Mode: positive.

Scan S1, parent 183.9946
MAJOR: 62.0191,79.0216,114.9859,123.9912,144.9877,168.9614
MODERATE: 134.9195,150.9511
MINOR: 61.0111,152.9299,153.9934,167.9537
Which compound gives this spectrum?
Reads as inorganic or metal-containing ion. Observed at 0.7 min.

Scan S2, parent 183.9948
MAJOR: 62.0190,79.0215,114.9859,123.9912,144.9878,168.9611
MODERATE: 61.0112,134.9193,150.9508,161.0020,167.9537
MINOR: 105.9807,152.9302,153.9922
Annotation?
Reads as inorganic or metal-containing ion. Observed at 0.9 min.

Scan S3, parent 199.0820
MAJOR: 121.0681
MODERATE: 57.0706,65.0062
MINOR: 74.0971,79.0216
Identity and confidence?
No formula scored well. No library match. Observed at 1.0 min.

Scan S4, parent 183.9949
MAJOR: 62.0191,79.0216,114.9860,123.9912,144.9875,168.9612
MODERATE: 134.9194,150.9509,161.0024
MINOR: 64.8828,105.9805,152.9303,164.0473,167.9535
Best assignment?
Reads as inorganic or metal-containing ion. Observed at 1.0 min.

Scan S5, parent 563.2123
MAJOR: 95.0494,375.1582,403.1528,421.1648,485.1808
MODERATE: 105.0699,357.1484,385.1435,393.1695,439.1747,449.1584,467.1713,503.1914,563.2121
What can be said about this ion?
C28H35O12+; most likely C28H34O12 as [M+H]+. No structure assigned. Observed at 1.5 min.
Fragment ions: 95.0494 C6H7O+; 105.0699 C8H9+; 385.1435 C25H21O4+; 393.1695 C24H25O5+; 403.1528 C25H23O5+; 421.1648 C25H25O6+; 439.1747 C25H27O7+; 449.1584 C26H25O7+; 467.1713 C26H27O8+ loss of C2H8O4; 485.1808 C26H29O9+ loss of C2H6O3; 503.1914 C26H31O10+ loss of C2H4O2; 563.2121 C28H35O12+ (precursor)

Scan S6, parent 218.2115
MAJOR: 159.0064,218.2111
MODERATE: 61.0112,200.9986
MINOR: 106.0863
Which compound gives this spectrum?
Composition C12H28NO2+; not identified further. Much of the strong signal is not assigned to this ion. Observed at 1.9 min.

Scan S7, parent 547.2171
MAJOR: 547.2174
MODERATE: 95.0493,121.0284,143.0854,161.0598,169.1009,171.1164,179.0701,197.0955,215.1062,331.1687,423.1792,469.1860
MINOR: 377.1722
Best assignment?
Ion formula probably C28H35O11+. Observed at 2.3 min.
Fragment ions: 95.0493 C6H7O+; 121.0284 C7H5O2+; 143.0854 C11H11+; 161.0598 C10H9O2+; 169.1009 C13H13+; 171.1164 C13H15+; 179.0701 C10H11O3+; 197.0955 C14H13O+; 215.1062 C14H15O2+; 331.1687 C23H23O2+; 423.1792 C25H27O6+; 469.1860 C26H29O8+ loss of C2H6O3; 547.2174 C28H35O11+ (precursor)

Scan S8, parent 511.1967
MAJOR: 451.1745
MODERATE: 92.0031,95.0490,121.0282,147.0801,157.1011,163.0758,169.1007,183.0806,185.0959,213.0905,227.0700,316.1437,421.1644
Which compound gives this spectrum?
Ion formula probably C28H31O9+. Observed at 2.5 min.
Fragment ions: 95.0490 C6H7O+; 121.0282 C7H5O2+; 147.0801 C10H11O+; 157.1011 C12H13+; 163.0758 C10H11O2+; 169.1007 C13H13+; 183.0806 C13H11O+; 185.0959 C13H13O+; 213.0905 C14H13O2+; 227.0700 C14H11O3+; 421.1644 C25H25O6+ loss of C3H6O3; 451.1745 C26H27O7+ loss of C2H4O2

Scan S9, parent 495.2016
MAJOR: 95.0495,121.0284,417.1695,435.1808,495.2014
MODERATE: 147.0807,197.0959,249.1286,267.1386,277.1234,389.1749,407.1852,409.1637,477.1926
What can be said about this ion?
Ion formula probably C28H31O8+. Observed at 2.6 min.
Fragment ions: 95.0495 C6H7O+; 121.0284 C7H5O2+; 147.0807 C10H11O+; 197.0959 C14H13O+; 267.1386 C18H19O2+; 277.1234 C19H17O2+; 389.1749 C25H25O4+; 407.1852 C25H27O5+ loss of C3H4O3; 409.1637 C24H25O6+ loss of C4H6O2; 417.1695 C26H25O5+ loss of C2H6O3; 435.1808 C26H27O6+ loss of C2H4O2; 477.1926 C28H29O7+ loss of H2O; 495.2014 C28H31O8+ (precursor)

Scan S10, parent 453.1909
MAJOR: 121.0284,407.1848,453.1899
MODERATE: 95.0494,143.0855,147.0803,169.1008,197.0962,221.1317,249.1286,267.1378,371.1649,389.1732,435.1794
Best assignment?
C26H29O7+; most likely C26H28O7 as [M+H]+. No structure assigned. Observed at 2.6 min.
Fragment ions: 95.0494 C6H7O+; 121.0284 C7H5O2+; 143.0855 C11H11+; 147.0803 C10H11O+; 169.1008 C13H13+; 197.0962 C14H13O+; 221.1317 C17H17+; 249.1286 C18H17O+; 267.1378 C18H19O2+; 371.1649 C25H23O3+ loss of CH6O4; 389.1732 C25H25O4+ loss of CH2O2 + H2O; 407.1848 C25H27O5+ loss of CH2O2; 435.1794 C26H27O6+ loss of H2O; 453.1899 C26H29O7+ (precursor)

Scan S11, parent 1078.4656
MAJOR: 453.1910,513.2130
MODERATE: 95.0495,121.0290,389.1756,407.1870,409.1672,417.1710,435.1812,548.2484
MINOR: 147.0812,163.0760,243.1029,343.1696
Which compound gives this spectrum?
By mass alone: 95.0495 C6H7O+. No formula scored well. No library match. Observed at 2.6 min.

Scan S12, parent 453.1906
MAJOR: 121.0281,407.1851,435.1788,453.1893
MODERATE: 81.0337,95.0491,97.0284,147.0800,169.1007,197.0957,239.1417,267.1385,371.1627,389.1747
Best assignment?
C26H29O7+; most likely C26H28O7 as [M+H]+. No structure assigned. Observed at 2.6 min.
Fragment ions: 81.0337 C5H5O+; 95.0491 C6H7O+; 97.0284 C5H5O2+; 121.0281 C7H5O2+; 147.0800 C10H11O+; 169.1007 C13H13+; 197.0957 C14H13O+; 239.1417 C17H19O+; 267.1385 C18H19O2+; 371.1627 C25H23O3+ loss of CH6O4; 389.1747 C25H25O4+ loss of CH2O2 + H2O; 407.1851 C25H27O5+ loss of CH2O2; 435.1788 C26H27O6+ loss of H2O; 453.1893 C26H29O7+ (precursor)

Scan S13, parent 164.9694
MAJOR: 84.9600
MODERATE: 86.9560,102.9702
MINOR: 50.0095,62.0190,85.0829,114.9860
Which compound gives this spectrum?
Reads as inorganic or metal-containing ion. Observed at 3.1 min.

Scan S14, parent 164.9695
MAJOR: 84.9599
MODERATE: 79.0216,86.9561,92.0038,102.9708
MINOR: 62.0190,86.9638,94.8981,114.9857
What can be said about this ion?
Reads as inorganic or metal-containing ion. Observed at 3.3 min.

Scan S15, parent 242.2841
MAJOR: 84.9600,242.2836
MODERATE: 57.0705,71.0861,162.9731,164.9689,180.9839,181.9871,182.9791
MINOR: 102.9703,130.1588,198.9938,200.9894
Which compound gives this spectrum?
Composition C16H36N+; not identified further. Much of the strong signal is not assigned to this ion. Observed at 3.5 min.

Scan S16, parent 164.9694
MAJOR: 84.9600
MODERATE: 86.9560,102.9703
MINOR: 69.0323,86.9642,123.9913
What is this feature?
Reads as inorganic or metal-containing ion. Observed at 3.6 min.

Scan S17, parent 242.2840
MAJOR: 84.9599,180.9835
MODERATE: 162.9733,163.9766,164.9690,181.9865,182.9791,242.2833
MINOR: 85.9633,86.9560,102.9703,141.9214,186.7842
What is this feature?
Composition C16H36N+; not identified further. Much of the strong signal is not assigned to this ion. Observed at 3.6 min.

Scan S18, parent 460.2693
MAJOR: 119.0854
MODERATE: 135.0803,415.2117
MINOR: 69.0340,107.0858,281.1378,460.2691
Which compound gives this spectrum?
Precursor loses C2H7N to 415.2117. Candidate ion formulas, none certain: C26H38NO6+ 0.86. Assuming C26H38NO6+: fragment formulas: 415.2117 C24H31O6+, 281.1378 C15H21O5+, 135.0803 C9H11O+, 119.0854 C9H11+, 107.0858 C8H11+, 69.0340 C4H5O+. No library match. Observed at 3.8 min.

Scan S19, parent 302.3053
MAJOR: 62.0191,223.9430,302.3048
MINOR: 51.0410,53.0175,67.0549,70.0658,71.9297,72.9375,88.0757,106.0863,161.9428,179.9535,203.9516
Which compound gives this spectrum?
Composition C18H40NO2+; not identified further. Observed at 3.9 min.

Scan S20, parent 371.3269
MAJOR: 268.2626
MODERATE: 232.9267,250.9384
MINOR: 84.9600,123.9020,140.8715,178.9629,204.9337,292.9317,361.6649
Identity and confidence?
Ion formula probably C21H43N2O3+. Observed at 4.0 min.
Fragment ions: 268.2626 C17H34NO+

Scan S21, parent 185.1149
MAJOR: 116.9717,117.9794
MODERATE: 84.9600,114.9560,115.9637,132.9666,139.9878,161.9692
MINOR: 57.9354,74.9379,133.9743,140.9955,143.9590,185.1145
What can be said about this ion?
Reads as inorganic or metal-containing ion. Observed at 5.0 min.

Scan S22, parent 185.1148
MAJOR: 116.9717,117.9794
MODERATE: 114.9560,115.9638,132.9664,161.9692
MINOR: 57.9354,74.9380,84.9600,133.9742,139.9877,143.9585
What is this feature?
Reads as inorganic or metal-containing ion. Observed at 5.1 min.

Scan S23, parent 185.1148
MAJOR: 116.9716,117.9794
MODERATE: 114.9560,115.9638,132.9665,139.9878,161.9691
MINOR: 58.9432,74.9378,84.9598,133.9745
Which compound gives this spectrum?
Reads as inorganic or metal-containing ion. Observed at 5.1 min.

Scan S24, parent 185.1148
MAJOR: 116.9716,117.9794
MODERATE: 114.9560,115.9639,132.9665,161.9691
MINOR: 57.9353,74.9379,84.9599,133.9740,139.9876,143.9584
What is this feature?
Reads as inorganic or metal-containing ion. Observed at 5.2 min.

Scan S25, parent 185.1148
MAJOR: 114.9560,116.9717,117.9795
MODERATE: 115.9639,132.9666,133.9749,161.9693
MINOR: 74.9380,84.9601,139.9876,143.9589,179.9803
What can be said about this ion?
Reads as inorganic or metal-containing ion. Observed at 5.3 min.

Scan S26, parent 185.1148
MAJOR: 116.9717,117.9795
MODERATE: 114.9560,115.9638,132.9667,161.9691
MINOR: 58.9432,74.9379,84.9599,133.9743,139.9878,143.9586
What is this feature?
Reads as inorganic or metal-containing ion. Observed at 5.4 min.

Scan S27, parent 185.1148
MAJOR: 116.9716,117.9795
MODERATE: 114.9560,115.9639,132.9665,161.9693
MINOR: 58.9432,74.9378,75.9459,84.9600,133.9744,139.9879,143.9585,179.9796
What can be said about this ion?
Reads as inorganic or metal-containing ion. Observed at 5.5 min.

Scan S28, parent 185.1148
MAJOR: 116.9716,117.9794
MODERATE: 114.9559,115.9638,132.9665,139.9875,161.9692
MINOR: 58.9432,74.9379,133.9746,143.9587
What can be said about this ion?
Reads as inorganic or metal-containing ion. Observed at 5.5 min.

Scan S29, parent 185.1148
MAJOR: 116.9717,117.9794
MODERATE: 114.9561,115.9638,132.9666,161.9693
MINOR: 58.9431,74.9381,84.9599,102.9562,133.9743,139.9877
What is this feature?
Reads as inorganic or metal-containing ion. Observed at 5.6 min.

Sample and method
Acquired on: LTQ Orbitrap
Run details: run type: standard; material: pure plant-isolated natural compound; method: positive mode, LTQ Orbitrap
Study: MSMS-Chooser-[PF017811-01]
